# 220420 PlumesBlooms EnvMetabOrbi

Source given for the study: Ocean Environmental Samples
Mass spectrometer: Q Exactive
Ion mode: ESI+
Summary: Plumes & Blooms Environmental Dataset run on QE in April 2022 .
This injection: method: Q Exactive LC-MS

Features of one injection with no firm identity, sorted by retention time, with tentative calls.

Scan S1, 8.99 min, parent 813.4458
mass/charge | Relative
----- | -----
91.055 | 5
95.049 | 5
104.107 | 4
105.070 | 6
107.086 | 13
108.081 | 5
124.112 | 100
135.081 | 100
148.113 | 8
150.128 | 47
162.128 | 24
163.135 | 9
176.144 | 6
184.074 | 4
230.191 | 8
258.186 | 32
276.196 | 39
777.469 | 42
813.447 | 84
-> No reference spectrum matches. Formula: undetermined. Mass differences fit HCl to 777.469. Low-mass fragments fit 162.128 C11H16N+, 150.128 C10H16N+, 148.113 C10H14N+, 135.081 C9H11O+, 124.112 C8H14N+, 107.086 C8H11+, 105.070 C8H9+, 95.049 C6H7O+, 91.055 C7H7+.

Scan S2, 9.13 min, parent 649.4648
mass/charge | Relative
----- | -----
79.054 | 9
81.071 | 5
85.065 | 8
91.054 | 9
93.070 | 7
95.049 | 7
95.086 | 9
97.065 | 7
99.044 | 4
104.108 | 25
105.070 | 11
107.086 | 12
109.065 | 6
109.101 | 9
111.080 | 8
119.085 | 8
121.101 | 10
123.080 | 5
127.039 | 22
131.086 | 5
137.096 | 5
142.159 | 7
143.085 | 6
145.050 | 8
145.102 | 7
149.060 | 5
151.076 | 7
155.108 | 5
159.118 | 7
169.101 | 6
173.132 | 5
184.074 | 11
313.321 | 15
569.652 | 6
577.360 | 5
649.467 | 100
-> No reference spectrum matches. Formula: undetermined. Low-mass fragments fit 173.132 C13H17+, 169.101 C13H13+, 151.076 C9H11O2+, 145.102 C11H13+, 145.050 C6H9O4+, 143.085 C11H11+, 142.159 C9H20N+, 137.096 C9H13O+, 127.039 C6H7O3+, 121.101 C9H13+, 119.085 C9H11+, 109.101 C8H13+, 109.065 C7H9O+, 107.086 C8H11+, 105.070 C8H9+, 104.108 C5H14NO+, 97.065 C6H9O+, 95.086 C7H11+, 95.049 C6H7O+, 93.070 C7H9+, 91.054 C7H7+, 85.065 C5H9O+, 79.054 C6H7+. Often a marker: 104.108 (choline), 91.054 (benzyl or tropylium); isomers are possible.

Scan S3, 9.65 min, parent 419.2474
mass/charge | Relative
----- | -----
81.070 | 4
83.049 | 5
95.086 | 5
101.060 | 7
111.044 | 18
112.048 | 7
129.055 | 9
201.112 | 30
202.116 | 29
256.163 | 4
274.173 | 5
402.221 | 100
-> The ion is C20H36NO8+. What was isolated is the M+1 isotope of that ion.

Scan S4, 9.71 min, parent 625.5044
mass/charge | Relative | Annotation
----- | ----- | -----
79.055 | 31 | C6H7+
81.070 | 81 | C6H9+
85.065 | 21 | C5H9O+
91.054 | 33 | C7H7+
93.070 | 60 | C7H9+
95.049 | 17 | C6H7O+
95.086 | 100 | C7H11+
105.070 | 34 | C8H9+
107.086 | 54 | C8H11+
109.065 | 18 | C7H9O+
109.101 | 46 | C8H13+
117.070 | 20 | C9H9+
119.086 | 34 | C9H11+
121.101 | 72 | C9H13+
123.117 | 31 | C9H15+
131.086 | 52 | C10H11+
133.101 | 40 | C10H13+
135.117 | 62 | C10H15+
143.086 | 18 | C11H11+
145.101 | 40 | C11H13+
147.117 | 31 | C11H15+
149.133 | 27 | C11H17+
157.101 | 22 | C12H13+
159.117 | 33 | C12H15+
161.133 | 24 | C12H17+
163.148 | 18 | C12H19+
171.117 | 25 | C13H15+
173.133 | 25 | C13H17+
175.148 | 21 | C13H19+
184.073 | 27 | C9H12O4+•
185.133 | 17 | C14H17+
187.148 | 18 | C14H19+
369.352 | 23 | 
387.365 | 22 | 
517.440 | 20 | 
535.450 | 19 | C37H59O2+ loss of H10O5
-> Best ion formula, uncertain: C37H69O7+. Estimated probability 0.66.

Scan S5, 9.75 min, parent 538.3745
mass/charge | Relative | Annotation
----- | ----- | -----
81.070 | 7 | C6H9+
86.097 | 6 | C5H12N+
93.070 | 5 | C7H9+
95.049 | 5 | C6H7O+
95.086 | 6 | C7H11+
96.081 | 7 | C6H10N+
104.107 | 100 | C5H14NO+
105.070 | 4 | C8H9+
107.086 | 6 | C8H11+
109.102 | 5 | C8H13+
119.086 | 6 | C9H11+
132.102 | 18 | C6H14NO2+
133.101 | 5 | C10H13+
145.101 | 5 | C11H13+
159.117 | 4 | C12H15+
184.073 | 5 | 
538.374 | 90 | precursor
-> [M+H]+ of C30H51NO7; probably LDGCC 20:4, CCC=CCC=CCC=CCC=CCCCCCCC(=O)OCC(O)COC(OCC[N+](C)(C)C)C(=O)[O-] or a near isomer. Estimated probability 0.81.
Structure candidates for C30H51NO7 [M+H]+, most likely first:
- LDGCC 20:4, CCC=CCC=CCC=CCC=CCCCCCCC(=O)OCC(O)COC(OCC[N+](C)(C)C)C(=O)[O-] 35%
- something else 65%

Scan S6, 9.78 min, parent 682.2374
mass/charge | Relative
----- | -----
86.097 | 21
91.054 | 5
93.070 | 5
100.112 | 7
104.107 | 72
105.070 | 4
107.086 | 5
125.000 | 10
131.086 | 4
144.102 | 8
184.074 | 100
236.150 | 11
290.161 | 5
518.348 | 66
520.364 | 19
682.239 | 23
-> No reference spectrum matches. Formula: undetermined. Low-mass fragments fit 144.102 C7H14NO2+, 107.086 C8H11+, 104.107 C5H14NO+, 100.112 C6H14N+, 93.070 C7H9+, 86.097 C5H12N+. Often a marker: 104.107 (choline); isomers are possible.

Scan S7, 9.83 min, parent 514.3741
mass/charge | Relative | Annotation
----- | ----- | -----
86.097 | 5 | C5H12N+
104.107 | 100 | C5H14NO+
132.102 | 20 | C6H14NO2+
514.374 | 96 | precursor
-> [M+H]+ of C28H51NO7; a weak lead is LDGCC 18:2, CCCCCC=CCC=CCCCCCCCC(=O)OCC(O)COC(OCC[N+](C)(C)C)C(=O)[O-] or something close to it. Class: Fatty Acyls. Estimated probability 0.53.
Structure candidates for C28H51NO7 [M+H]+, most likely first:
- LDGCC 18:2, CCCCCC=CCC=CCCCCCCCC(=O)OCC(O)COC(OCC[N+](C)(C)C)C(=O)[O-] 53%
- something else 47%

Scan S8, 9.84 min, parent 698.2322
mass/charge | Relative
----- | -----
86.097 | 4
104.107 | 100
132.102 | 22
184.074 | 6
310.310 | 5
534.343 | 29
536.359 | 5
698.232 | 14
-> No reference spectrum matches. Formula: undetermined. Low-mass fragments fit 132.102 C6H14NO2+, 104.107 C5H14NO+. Often a marker: 104.107 (choline); isomers are possible.

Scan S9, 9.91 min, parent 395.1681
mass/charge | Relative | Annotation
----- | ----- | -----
79.054 | 8 | C6H7+
81.070 | 16 | C6H9+
83.049 | 8 | C5H7O+
91.054 | 9 | C7H7+
93.070 | 16 | C7H9+
95.049 | 11 | C6H7O+
95.086 | 19 | C7H11+
105.070 | 17 | C8H9+
107.086 | 14 | C8H11+
109.065 | 10 | C7H9O+
109.101 | 15 | C8H13+
111.081 | 8 | C7H11O+
119.086 | 16 | C9H11+
121.102 | 13 | C9H13+
123.080 | 9 | C8H11O+
131.085 | 9 | C10H11+
133.101 | 12 | C10H13+
135.081 | 12 | C9H11O+
135.117 | 7 | C10H15+
143.086 | 7 | C11H11+
145.101 | 11 | C11H13+
147.081 | 8 | C10H11O+
147.117 | 7 | C11H15+
149.097 | 8 | C10H13O+
157.101 | 15 | C12H13+
159.081 | 7 | C11H11O+
159.117 | 10 | C12H15+
161.096 | 9 | C11H13O+
169.101 | 8 | C13H13+
171.117 | 10 | C13H15+
173.096 | 9 | C12H13O+
173.132 | 8 | C13H17+
221.134 | 7 | C17H17+ loss of CH11NaO8
237.128 | 24 | C17H17O+ loss of CH11NaO7
251.125 | 57 | C12H20NaO4+ loss of C6H8O4
395.170 | 100 | precursor
-> Best ion formula, uncertain: C18H28NaO8+. Estimated probability 0.56.

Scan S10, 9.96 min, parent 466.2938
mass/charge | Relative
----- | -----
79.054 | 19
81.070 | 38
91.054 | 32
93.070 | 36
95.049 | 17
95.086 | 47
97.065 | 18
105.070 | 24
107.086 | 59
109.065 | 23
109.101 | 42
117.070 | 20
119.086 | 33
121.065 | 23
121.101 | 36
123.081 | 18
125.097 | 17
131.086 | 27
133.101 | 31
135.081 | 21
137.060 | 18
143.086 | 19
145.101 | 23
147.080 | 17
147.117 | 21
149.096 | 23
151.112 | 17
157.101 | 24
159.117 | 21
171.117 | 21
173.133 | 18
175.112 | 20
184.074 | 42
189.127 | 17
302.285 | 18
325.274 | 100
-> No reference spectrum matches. Tentative formulas, best first: C22H45NO7P+ 0.55. If right, neutral C22H44NO7P, [M+H]+. Assuming C22H45NO7P+: fragments: 325.274 C20H37O3+, 302.285 C21H36N+, 189.127 C13H17O+, 184.074 C5H15NO4P+, 175.112 C12H15O+, 173.133 C13H17+, 171.117 C13H15+, 159.117 C12H15+, 157.101 C12H13+, 151.112 C10H15O+, 149.096 C10H13O+, 147.117 C11H15+, 147.080 C10H11O+, 145.101 C11H13+, 143.086 C11H11+, 137.060 C8H9O2+, 135.081 C9H11O+, 133.101 C10H13+, 131.086 C10H11+, 125.097 C8H13O+, 123.081 C8H11O+, 121.101 C9H13+, 121.065 C8H9O+, 119.086 C9H11+, 117.070 C9H9+, 109.101 C8H13+, 109.065 C7H9O+, 107.086 C8H11+, 105.070 C8H9+, 97.065 C6H9O+, 95.086 C7H11+, 95.049 C6H7O+, 93.070 C7H9+, 91.054 C7H7+, 81.070 C6H9+, 79.054 C6H7+. Mass differences fit C2H8NO4P to 325.274.

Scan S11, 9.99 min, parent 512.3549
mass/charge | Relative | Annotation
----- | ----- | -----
86.097 | 10 | C5H12N+
104.107 | 100 | C5H14NO+
125.000 | 5 | 
184.074 | 13 | 
453.283 | 45 | C23H42NaO7+ loss of C3H9N
-> [M+Na]+ of C26H51NO7; a weak lead is LDGCC 16:0, CCCCCCCCCCCCCCCC(=O)OCC(O)COC(OCC[N+](C)(C)C)C(=O)[O-] or something close to it. This ion alone may not settle the call. Estimated probability 0.61.

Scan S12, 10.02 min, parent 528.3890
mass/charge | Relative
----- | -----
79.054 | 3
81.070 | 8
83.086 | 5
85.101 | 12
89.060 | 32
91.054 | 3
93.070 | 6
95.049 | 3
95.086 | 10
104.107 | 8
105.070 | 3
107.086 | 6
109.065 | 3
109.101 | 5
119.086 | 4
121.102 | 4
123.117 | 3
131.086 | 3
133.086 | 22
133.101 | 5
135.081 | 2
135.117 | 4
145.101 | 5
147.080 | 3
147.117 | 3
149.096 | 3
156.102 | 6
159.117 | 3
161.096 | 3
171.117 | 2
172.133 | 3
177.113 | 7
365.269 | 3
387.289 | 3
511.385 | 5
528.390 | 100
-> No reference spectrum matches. Tentative formulas, best first: C29H54NO7+ 0.75. Assuming C29H54NO7+: peaks explained: 365.269 C22H37O4+, 172.133 C9H18NO2+, 171.117 C13H15+, 161.096 C11H13O+, 159.117 C12H15+, 156.102 C8H14NO2+, 149.096 C10H13O+, 147.117 C11H15+, 147.080 C10H11O+, 145.101 C11H13+, 135.117 C10H15+, 135.081 C9H11O+, 133.101 C10H13+, 131.086 C10H11+, 123.117 C9H15+, 121.102 C9H13+, 119.086 C9H11+, 109.101 C8H13+, 109.065 C7H9O+, 107.086 C8H11+, 105.070 C8H9+, 104.107 C5H14NO+, 95.086 C7H11+, 95.049 C6H7O+, 93.070 C7H9+, 91.054 C7H7+, 85.101 C6H13+, 83.086 C6H11+, 81.070 C6H9+, 79.054 C6H7+.

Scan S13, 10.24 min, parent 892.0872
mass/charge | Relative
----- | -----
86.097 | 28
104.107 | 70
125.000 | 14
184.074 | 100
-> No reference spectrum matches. Formula: undetermined. Low-mass fragments fit 104.107 C5H14NO+, 86.097 C5H12N+. Often a marker: 104.107 (choline); isomers are possible.

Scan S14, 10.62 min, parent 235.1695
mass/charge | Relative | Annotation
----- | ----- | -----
91.891 | 7 | 
95.086 | 5 | C7H11+ loss of C8H12O2
105.070 | 7 | C8H9+ loss of C7H14O2
119.086 | 8 | C9H11+ loss of C6H12O2
121.065 | 6 | C8H9O+ loss of C7H14O
121.101 | 6 | C9H13+ loss of C6H10O2
133.101 | 6 | C10H13+ loss of C5H10O2
137.096 | 7 | C9H13O+ loss of C6H10O
154.885 | 5 | 
161.096 | 16 | C11H13O+ loss of C4H10O
179.071 | 9 | 
179.107 | 23 | C11H15O2+ loss of C4H8
193.159 | 9 | C13H21O+ loss of C2H2O
220.125 | 10 | 
235.169 | 100 | precursor
-> Likely formula C15H22O2 ([M+H]+, ion C15H23O2+). Class: Prenol lipids. Estimated probability 0.88.
Structure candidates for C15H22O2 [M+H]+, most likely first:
- 3,5-Ditert-butyl-4-hydroxybenzaldehyde, CC(C)(C)c1cc(C=O)cc(C(C)(C)C)c1O 13%
- something else 87%

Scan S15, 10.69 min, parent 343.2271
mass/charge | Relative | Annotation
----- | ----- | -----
81.070 | 12 | C6H9+
93.070 | 9 | C7H9+
95.086 | 18 | C7H11+
105.070 | 7 | C8H9+
107.049 | 8 | C7H7O+
107.086 | 10 | C8H11+
109.102 | 8 | C8H13+
111.081 | 9 | C7H11O+
119.086 | 11 | C9H11+
123.081 | 18 | C8H11O+
123.117 | 6 | C9H15+
131.086 | 10 | C10H11+
133.101 | 11 | C10H13+
139.003 | 79 | 
147.080 | 9 | C10H11O+ loss of C12H20O2
157.013 | 100 | 
157.102 | 10 | C12H13+ loss of C10H18O3
159.118 | 7 | C12H15+ loss of C10H16O3
161.097 | 7 | C11H13O+ loss of C11H18O2
163.076 | 12 | C10H11O2+ loss of C12H20O
169.101 | 7 | C13H13+ loss of C9H18O3
171.118 | 9 | C13H15+ loss of C9H16O3
183.118 | 8 | C14H15+ loss of C8H16O3
185.134 | 7 | 
187.148 | 10 | C14H19+ loss of C8H12O3
197.133 | 36 | C15H17+ loss of C7H14O3
203.144 | 30 | C14H19O+ loss of C8H12O2
215.143 | 37 | C15H19O+ loss of C7H12O2
227.142 | 15 | 
233.153 | 57 | C15H21O2+ loss of C7H10O
245.153 | 7 | C16H21O2+ loss of C6H10O
307.208 | 12 | 
311.203 | 14 | 
313.217 | 7 | C21H29O2+ loss of CH2O
325.217 | 83 | C22H29O2+ loss of H2O
343.228 | 58 | precursor
-> The ion is C22H31O3+. Estimated probability 1.00.

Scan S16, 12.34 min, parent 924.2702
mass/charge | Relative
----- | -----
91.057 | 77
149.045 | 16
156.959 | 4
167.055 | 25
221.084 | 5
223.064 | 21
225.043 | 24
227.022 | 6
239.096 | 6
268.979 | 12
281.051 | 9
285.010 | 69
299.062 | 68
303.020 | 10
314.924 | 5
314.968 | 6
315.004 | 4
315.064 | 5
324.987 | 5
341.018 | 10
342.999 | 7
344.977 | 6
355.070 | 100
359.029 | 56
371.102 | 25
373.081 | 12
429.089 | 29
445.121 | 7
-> Likely siloxane background ion. Estimated probability 0.95.

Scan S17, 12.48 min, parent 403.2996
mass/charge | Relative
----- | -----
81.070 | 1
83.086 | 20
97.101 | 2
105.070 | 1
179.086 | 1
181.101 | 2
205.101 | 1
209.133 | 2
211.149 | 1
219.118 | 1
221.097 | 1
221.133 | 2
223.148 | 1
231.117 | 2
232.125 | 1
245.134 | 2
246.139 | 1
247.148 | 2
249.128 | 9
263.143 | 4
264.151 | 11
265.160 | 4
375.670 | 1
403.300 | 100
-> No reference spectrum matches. Tentative formulas, best first: C29H39O+ 0.80. Assuming C29H39O+: fragment formulas: 265.160 C19H21O+, 263.143 C19H19O+, 249.128 C18H17O+, 247.148 C19H19+, 231.117 C18H15+, 223.148 C17H19+, 221.133 C17H17+, 221.097 C16H13O+, 219.118 C17H15+, 211.149 C16H19+, 209.133 C16H17+, 205.101 C16H13+, 181.101 C14H13+, 179.086 C14H11+, 105.070 C8H9+, 97.101 C7H13+, 83.086 C6H11+, 81.070 C6H9+.
